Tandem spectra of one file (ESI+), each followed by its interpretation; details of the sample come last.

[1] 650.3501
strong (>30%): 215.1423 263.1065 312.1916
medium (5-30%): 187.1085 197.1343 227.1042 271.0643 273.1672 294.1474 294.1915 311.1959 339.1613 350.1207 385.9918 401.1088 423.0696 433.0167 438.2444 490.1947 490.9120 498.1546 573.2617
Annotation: Best ion formula, uncertain: C30H48N7O9+. Another ion of the same compound would help confirm this. RT 3.3 min.
Annotated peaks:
m/z 187.1085 C8H15N2O3+
m/z 215.1423 C15H19O+
m/z 227.1042 C11H11N6+
m/z 263.1065 C18H15O2+
m/z 273.1672 C10H21N6O3+
m/z 311.1959 C16H27N2O4+
m/z 401.1088 C20H19NO8+•

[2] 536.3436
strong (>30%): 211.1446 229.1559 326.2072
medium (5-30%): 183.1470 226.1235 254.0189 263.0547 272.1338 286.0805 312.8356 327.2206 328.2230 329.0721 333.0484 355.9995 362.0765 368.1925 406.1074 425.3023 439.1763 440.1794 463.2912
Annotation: Best ion formula, uncertain: C27H46N5O6+. RT 3.6 min.
Annotated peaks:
m/z 211.1446 C11H19N2O2+
m/z 226.1235 C15H16NO+
m/z 263.0547 C13H11O6+
m/z 272.1338 C10H18N5O4+
m/z 326.2072 C16H28N3O4+
m/z 327.2206 C21H29NO2+•
m/z 368.1925 C16H26N5O5+ (C11H20O lost)
m/z 425.3023 C23H41N2O5+ (C4H5N3O lost)
m/z 463.2912 C24H39N4O5+ (C3H7NO lost)

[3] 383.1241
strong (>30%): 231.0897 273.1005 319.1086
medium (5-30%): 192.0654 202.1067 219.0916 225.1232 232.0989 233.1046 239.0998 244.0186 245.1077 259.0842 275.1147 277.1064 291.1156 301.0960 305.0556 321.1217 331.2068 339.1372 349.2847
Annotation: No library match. Candidate ion formulas, none certain: C20H19N2O6+, score 0.24. Mass differences fit CH2O2 + H2O to 319.1086. RT 3.4 min.

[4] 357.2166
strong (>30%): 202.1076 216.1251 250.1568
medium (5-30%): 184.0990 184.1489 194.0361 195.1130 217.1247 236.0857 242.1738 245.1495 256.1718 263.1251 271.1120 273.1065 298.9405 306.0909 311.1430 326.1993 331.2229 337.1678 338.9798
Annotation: Best ion formula, uncertain: C21H29N2O3+. Much of the strong signal is not assigned to this ion. RT 3.5 min.

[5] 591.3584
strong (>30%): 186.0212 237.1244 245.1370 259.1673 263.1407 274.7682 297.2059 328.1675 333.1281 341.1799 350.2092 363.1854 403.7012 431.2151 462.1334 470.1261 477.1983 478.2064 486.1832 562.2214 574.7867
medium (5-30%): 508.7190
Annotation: Best ion formula, uncertain: C26H55O14+. Another ion of the same compound would help confirm this. Much of the strong signal is not assigned to this ion. RT 3.4 min.

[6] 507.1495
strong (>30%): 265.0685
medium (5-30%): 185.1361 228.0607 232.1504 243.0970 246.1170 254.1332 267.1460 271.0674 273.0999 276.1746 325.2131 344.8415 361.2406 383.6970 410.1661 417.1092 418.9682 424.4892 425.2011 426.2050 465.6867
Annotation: Best ion formula, uncertain: C24H20N8NaO4+. Another ion of the same compound would help confirm this. RT 3.5 min.

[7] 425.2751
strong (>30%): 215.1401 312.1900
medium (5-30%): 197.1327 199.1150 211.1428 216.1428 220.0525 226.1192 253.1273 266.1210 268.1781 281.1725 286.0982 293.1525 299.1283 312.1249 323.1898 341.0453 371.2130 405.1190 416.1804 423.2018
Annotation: Best ion formula, uncertain: C21H37N4O5+. This scan alone may not settle the call. RT 2.8 min.

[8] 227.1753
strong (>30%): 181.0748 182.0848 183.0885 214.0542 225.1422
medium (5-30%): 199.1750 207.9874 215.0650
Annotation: Best ion formula, uncertain: C12H23N2O2+. Much of the strong signal is not assigned to this ion. RT 3.8 min.

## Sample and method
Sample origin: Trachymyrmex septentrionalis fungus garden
Instrument: maXis
Run details: extract: dichloromethane/methanol; material: fungus garden; method: C18 reversed phase, ESI, maXis Q-TOF
Project: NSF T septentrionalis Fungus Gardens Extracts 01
